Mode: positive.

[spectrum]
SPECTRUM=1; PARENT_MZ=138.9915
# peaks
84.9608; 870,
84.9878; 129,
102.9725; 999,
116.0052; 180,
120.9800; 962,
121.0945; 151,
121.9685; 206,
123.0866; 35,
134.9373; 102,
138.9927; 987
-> Reads as calcium adduct ion (CaCH7O5+). RT = 1.0 min

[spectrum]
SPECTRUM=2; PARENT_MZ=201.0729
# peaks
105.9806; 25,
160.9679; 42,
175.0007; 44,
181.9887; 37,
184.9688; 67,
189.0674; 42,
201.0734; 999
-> Likely inorganic or metal-containing ion. This scan alone may not settle the call. RT = 1.5 min

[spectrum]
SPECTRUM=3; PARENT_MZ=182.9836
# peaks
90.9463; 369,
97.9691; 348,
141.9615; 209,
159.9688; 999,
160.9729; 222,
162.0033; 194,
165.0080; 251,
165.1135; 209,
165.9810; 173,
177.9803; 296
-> Likely inorganic or metal-containing ion. This scan alone may not settle the call. RT = 1.7 min

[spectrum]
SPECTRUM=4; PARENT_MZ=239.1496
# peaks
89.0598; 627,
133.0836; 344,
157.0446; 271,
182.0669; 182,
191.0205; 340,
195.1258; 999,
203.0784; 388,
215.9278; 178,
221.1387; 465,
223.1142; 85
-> Mass differences fit H2O to 221.1387. Low-mass fragments fit 89.0598 C4H9O2+. Formula: undetermined. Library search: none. RT = 0.9 min

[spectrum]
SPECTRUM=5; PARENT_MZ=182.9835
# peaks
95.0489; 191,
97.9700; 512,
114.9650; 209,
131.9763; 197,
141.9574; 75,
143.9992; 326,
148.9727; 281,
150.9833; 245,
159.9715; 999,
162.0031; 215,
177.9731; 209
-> Likely inorganic or metal-containing ion. This scan alone may not settle the call. RT = 1.0 min

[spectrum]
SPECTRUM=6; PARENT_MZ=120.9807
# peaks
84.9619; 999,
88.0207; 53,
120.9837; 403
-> Likely inorganic or metal-containing ion. This scan alone may not settle the call. RT = 0.9 min

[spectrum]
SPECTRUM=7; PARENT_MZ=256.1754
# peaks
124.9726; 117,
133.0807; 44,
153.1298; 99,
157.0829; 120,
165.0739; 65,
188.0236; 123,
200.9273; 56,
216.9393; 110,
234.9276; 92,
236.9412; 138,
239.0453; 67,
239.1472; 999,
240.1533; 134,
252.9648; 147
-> Mass differences fit NH3 to 239.1472. [M+NH4]+ of C10H22O6, probably pentaethylene glycol, OCCOCCOCCOCCOCCO. This scan alone may not settle the call. RT = 1.7 min.
Chance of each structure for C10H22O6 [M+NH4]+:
pentaethylene glycol, OCCOCCOCCOCCOCCO 0.80
other 0.20

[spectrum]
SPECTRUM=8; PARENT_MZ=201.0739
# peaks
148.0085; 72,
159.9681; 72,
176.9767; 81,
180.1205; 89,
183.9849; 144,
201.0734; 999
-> Likely inorganic or metal-containing ion. This scan alone may not settle the call. RT = 0.8 min

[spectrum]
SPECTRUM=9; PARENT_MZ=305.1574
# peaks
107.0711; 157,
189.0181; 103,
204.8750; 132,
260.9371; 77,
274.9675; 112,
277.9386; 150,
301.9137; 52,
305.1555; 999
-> Ion formula probably C12H26NaO7+. Another ion of the same compound would help confirm this. RT = 1.1 min

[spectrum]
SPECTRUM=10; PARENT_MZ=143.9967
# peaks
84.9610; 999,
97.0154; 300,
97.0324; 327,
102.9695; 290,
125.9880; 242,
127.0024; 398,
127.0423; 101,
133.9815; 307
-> Likely inorganic or metal-containing ion. RT = 1.0 min

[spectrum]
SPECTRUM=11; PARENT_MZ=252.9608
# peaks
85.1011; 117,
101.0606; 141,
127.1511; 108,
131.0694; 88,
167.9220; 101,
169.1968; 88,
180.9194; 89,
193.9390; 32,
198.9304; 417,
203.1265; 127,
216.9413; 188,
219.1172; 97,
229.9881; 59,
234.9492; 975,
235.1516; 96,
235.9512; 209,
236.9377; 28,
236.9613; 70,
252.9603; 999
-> Likely inorganic or metal-containing ion. This scan alone may not settle the call. RT = 0.8 min

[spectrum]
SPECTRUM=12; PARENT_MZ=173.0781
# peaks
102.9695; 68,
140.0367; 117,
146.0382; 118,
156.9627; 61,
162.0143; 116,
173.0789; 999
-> Ion formula probably C6H14NaO4+. Another ion of the same compound would help confirm this. RT = 1.5 min

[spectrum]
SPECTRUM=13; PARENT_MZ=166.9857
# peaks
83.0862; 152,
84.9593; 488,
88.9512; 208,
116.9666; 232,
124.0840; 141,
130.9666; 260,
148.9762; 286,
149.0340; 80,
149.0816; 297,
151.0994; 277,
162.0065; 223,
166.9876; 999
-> Mass differences fit H2O to 148.9762. Formula: undetermined. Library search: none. RT = 1.4 min

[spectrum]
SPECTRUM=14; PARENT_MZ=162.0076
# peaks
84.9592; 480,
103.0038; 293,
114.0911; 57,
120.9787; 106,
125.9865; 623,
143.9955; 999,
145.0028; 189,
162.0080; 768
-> Likely inorganic or metal-containing ion. RT = 1.0 min

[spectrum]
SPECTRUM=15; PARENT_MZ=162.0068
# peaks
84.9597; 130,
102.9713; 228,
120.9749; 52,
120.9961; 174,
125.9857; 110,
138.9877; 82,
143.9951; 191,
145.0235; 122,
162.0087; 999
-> Likely inorganic or metal-containing ion. RT = 1.7 min

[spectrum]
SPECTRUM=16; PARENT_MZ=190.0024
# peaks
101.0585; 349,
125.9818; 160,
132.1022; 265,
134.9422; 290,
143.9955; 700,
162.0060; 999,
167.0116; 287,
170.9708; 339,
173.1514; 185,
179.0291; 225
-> Mass differences fit CO to 162.0060, CH2O2 to 143.9955. Formula: undetermined. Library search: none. RT = 1.2 min

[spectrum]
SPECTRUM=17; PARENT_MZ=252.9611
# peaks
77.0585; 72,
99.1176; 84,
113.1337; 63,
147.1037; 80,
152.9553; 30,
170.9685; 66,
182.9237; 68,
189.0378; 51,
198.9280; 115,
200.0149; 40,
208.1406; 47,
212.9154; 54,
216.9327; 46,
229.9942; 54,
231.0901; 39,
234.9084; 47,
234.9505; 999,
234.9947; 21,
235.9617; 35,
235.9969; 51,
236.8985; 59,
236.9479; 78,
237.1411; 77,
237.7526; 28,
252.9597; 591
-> Likely inorganic or metal-containing ion. This scan alone may not settle the call. RT = 1.4 min

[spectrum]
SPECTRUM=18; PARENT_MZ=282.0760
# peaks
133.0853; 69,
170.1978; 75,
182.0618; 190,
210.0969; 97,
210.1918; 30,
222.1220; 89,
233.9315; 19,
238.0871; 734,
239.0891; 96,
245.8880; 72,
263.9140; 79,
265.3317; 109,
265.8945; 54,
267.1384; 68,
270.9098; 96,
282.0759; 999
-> Mass differences fit CO2 to 238.0871. C16H12NO4+; most likely C16H11NO4 as [M+H]+. No structure assigned. This scan alone may not settle the call. RT = 0.8 min

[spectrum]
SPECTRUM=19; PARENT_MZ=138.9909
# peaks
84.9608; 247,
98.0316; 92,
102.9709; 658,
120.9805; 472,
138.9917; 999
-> Reads as calcium adduct ion (CaCH7O5+). RT = 1.5 min

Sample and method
Instrument: maXis
Sample: run type: pooled QC; method: C18 reverse phase, ESI positive, maXis
Study: Shiseido skin samples
